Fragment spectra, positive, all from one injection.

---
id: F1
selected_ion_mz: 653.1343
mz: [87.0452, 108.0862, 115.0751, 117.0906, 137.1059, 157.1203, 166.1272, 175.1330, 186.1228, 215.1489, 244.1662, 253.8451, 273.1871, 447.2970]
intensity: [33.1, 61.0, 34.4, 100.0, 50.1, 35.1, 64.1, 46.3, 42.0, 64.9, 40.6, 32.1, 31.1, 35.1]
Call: Low-mass fragments fit 117.0906 C6H13O2+, 115.0751 C6H11O2+. No confident formula. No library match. Elutes at 571 s.

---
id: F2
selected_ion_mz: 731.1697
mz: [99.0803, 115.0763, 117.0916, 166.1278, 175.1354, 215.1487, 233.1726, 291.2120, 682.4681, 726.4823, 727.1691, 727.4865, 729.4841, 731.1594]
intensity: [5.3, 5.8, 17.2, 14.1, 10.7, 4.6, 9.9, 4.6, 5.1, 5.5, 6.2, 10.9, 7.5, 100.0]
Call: Low-mass fragments fit 99.0803 C6H11O+. No confident formula. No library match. Elutes at 566 s.

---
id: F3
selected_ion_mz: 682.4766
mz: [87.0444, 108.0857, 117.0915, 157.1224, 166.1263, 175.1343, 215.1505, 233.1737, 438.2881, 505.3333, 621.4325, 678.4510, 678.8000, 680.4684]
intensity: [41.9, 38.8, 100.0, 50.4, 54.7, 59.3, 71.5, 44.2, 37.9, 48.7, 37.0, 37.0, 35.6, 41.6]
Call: Low-mass fragments fit 157.1224 C9H17O2+, 117.0915 C6H13O2+, 87.0444 C4H7O2+. No confident formula. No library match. Elutes at 561 s.

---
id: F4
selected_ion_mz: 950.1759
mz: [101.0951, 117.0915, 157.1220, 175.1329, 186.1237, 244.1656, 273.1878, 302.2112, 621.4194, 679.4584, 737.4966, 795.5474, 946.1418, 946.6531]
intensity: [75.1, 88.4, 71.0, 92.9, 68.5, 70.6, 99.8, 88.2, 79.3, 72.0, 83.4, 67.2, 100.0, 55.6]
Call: Low-mass fragments fit 157.1220 C9H17O2+, 117.0915 C6H13O2+. No confident formula. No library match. Elutes at 563 s.

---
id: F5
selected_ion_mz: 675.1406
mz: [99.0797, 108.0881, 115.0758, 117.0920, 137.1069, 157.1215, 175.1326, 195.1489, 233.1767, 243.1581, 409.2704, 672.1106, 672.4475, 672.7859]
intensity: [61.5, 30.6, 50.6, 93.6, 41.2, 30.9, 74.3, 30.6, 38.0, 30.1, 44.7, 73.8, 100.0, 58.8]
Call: Low-mass fragments fit 137.1069 C8H13N2+, 115.0758 C6H11O2+. No confident formula. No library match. Elutes at 563 s.

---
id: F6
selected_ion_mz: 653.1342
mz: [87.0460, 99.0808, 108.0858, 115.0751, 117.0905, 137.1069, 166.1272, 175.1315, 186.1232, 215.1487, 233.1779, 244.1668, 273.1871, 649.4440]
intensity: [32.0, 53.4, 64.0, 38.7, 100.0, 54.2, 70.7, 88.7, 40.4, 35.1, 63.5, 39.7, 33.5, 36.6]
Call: Low-mass fragments fit 137.1069 C8H13N2+, 115.0751 C6H11O2+, 99.0808 C6H11O+. No confident formula. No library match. Elutes at 571 s.

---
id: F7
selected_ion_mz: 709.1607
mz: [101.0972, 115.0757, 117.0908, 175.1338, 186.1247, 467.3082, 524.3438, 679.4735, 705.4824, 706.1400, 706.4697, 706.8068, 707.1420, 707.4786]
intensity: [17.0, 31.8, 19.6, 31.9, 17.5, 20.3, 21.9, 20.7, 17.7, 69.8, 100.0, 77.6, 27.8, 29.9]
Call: Low-mass fragments fit 117.0908 C6H13O2+, 115.0757 C6H11O2+. No confident formula. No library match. Elutes at 570 s.

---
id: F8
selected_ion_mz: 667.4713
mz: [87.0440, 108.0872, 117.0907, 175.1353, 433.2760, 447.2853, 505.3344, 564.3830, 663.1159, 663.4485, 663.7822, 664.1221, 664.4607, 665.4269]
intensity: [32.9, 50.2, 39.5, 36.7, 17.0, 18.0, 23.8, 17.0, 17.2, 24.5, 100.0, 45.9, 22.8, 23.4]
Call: Low-mass fragments fit 117.0907 C6H13O2+, 87.0440 C4H7O2+. No confident formula. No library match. Elutes at 565 s.

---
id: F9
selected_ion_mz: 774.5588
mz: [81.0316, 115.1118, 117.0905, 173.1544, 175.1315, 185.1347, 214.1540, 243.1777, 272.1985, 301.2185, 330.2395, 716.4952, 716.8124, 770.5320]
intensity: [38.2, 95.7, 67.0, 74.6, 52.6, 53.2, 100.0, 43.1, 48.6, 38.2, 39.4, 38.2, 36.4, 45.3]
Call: Low-mass fragments fit 115.1118 C7H15O+. No confident formula. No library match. Elutes at 568 s.

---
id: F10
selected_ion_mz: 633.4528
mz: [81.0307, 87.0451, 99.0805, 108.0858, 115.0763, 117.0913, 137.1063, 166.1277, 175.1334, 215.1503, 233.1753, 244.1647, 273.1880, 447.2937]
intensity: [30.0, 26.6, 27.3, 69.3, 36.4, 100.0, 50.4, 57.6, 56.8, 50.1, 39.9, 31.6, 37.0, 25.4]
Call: Low-mass fragments fit 117.0913 C6H13O2+, 99.0805 C6H11O+. No confident formula. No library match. Elutes at 559 s.

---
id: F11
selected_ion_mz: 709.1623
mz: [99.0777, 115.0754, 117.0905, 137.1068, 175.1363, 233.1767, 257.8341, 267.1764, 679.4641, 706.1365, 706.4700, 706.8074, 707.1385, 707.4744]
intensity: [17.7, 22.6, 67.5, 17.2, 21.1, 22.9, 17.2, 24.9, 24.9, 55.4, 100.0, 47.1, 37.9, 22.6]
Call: Low-mass fragments fit 137.1068 C8H13N2+, 115.0754 C6H11O2+. No confident formula. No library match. Elutes at 571 s.

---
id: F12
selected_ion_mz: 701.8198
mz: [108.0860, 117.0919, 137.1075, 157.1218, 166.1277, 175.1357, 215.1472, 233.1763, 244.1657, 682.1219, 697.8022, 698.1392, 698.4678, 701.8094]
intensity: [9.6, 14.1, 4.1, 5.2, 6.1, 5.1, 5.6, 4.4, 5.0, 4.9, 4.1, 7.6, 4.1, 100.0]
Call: Low-mass fragments fit 157.1218 C9H17O2+, 137.1075 C8H13N2+. No confident formula. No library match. Elutes at 573 s.

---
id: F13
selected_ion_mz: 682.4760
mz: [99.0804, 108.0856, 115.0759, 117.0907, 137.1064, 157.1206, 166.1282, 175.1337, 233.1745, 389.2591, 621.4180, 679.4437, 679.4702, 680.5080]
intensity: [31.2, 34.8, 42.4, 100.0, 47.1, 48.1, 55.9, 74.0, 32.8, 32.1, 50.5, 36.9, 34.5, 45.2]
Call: Low-mass fragments fit 137.1064 C8H13N2+, 117.0907 C6H13O2+, 115.0759 C6H11O2+, 99.0804 C6H11O+. No confident formula. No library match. Elutes at 562 s.

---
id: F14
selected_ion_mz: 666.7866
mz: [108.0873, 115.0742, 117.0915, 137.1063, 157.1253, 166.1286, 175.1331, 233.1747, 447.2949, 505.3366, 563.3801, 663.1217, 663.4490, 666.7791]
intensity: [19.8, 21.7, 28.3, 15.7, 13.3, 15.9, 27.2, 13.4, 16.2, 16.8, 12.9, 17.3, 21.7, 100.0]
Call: Low-mass fragments fit 117.0915 C6H13O2+. No confident formula. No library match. Elutes at 570 s.

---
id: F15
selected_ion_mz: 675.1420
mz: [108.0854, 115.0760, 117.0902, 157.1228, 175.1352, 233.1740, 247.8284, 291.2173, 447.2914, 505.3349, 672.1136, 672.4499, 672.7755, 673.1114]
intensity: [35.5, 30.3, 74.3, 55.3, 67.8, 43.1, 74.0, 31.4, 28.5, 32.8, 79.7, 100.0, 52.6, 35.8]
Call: Low-mass fragments fit 157.1228 C9H17O2+. No confident formula. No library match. Elutes at 562 s.

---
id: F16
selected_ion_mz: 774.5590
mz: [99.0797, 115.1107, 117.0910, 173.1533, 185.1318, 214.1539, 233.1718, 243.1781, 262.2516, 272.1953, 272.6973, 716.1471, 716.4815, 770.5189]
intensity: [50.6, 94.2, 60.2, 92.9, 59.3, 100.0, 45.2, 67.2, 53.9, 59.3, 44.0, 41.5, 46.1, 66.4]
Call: Low-mass fragments fit 173.1533 C10H21O2+, 117.0910 C6H13O2+. No confident formula. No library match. Elutes at 567 s.

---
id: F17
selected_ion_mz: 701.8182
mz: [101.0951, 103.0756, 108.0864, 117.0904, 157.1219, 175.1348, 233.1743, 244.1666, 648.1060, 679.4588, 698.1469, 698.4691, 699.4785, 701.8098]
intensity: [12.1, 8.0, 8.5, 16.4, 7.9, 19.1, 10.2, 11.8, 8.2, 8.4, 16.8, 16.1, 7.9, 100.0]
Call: Low-mass fragments fit 157.1219 C9H17O2+, 103.0756 C5H11O2+. No confident formula. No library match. Elutes at 572 s.

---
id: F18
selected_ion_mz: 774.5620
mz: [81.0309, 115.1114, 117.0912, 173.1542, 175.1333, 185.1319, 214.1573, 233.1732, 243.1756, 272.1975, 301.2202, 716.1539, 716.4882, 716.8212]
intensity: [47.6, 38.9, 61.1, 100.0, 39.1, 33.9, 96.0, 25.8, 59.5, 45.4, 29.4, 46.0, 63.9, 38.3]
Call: Low-mass fragments fit 117.0912 C6H13O2+, 115.1114 C7H15O+. No confident formula. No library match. Elutes at 570 s.

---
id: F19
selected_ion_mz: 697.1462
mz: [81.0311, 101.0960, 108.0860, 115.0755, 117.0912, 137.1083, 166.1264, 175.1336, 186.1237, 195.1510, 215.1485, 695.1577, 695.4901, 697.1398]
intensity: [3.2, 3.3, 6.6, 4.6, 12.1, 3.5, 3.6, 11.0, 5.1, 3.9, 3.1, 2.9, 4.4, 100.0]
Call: Low-mass fragments fit 117.0912 C6H13O2+, 115.0755 C6H11O2+, 101.0960 C6H13O+. No confident formula. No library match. Elutes at 560 s.

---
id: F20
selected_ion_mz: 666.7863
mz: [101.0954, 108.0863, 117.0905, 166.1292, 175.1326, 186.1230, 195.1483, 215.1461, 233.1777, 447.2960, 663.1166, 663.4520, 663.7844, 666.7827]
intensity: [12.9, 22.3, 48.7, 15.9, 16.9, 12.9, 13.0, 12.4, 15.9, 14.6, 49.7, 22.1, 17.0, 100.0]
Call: No confident formula. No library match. Elutes at 568 s.

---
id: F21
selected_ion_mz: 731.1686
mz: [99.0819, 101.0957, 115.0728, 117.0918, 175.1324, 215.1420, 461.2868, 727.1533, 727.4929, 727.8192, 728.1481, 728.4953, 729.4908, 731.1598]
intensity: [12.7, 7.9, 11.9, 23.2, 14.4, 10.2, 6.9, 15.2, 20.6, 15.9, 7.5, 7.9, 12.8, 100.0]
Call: Low-mass fragments fit 101.0957 C6H13O+. No confident formula. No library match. Elutes at 565 s.

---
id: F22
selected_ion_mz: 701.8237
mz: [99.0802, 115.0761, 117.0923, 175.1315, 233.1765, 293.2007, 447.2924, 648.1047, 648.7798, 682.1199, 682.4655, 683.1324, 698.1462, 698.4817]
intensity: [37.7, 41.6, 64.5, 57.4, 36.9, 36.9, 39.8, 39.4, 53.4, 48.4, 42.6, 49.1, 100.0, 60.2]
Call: Low-mass fragments fit 99.0802 C6H11O+. No confident formula. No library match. Elutes at 572 s.

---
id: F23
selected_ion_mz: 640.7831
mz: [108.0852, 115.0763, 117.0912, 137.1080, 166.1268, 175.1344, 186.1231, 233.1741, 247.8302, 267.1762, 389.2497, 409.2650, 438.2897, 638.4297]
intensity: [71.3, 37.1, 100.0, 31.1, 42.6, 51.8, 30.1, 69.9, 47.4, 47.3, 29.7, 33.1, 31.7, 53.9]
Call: Low-mass fragments fit 117.0912 C6H13O2+. No confident formula. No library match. Elutes at 558 s.

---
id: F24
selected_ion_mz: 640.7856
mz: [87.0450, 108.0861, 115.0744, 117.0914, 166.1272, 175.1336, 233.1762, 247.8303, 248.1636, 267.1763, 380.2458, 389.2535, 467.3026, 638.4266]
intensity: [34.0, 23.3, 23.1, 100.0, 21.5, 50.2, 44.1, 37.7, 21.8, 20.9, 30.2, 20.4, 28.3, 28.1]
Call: Low-mass fragments fit 117.0914 C6H13O2+. No confident formula. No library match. Elutes at 557 s.

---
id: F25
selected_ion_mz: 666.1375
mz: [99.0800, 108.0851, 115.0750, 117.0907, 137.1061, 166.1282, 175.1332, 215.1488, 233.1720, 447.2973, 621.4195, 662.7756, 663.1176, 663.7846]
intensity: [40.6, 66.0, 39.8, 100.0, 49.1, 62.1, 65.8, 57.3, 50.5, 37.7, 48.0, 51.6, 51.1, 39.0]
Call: Low-mass fragments fit 117.0907 C6H13O2+, 115.0750 C6H11O2+. No confident formula. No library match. Elutes at 573 s.

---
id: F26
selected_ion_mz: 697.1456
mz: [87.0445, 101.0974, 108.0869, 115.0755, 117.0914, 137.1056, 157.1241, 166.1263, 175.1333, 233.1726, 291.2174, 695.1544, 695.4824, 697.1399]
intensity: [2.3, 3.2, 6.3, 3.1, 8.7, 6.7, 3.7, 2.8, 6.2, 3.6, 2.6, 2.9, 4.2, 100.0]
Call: Low-mass fragments fit 117.0914 C6H13O2+, 115.0755 C6H11O2+, 87.0445 C4H7O2+. No confident formula. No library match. Elutes at 561 s.

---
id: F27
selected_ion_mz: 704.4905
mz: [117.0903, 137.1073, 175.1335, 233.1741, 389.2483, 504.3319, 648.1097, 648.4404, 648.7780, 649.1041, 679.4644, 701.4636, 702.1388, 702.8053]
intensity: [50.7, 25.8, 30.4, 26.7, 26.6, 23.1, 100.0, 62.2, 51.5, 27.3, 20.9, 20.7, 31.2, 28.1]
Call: Low-mass fragments fit 137.1073 C8H13N2+. No confident formula. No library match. Elutes at 561 s.

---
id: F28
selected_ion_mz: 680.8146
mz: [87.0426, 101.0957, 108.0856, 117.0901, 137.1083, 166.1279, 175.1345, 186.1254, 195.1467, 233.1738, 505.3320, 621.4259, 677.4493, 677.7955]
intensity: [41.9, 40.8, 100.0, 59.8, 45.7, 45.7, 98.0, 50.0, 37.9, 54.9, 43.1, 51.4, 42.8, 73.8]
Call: Low-mass fragments fit 101.0957 C6H13O+. No confident formula. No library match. Elutes at 567 s.

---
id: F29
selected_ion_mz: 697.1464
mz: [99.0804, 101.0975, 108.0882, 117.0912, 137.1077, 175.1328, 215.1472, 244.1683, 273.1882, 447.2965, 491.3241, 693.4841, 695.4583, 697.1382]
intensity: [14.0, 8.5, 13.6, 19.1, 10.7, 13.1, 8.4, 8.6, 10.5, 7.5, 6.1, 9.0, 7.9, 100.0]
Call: Low-mass fragments fit 137.1077 C8H13N2+, 117.0912 C6H13O2+, 99.0804 C6H11O+. No confident formula. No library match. Elutes at 557 s.
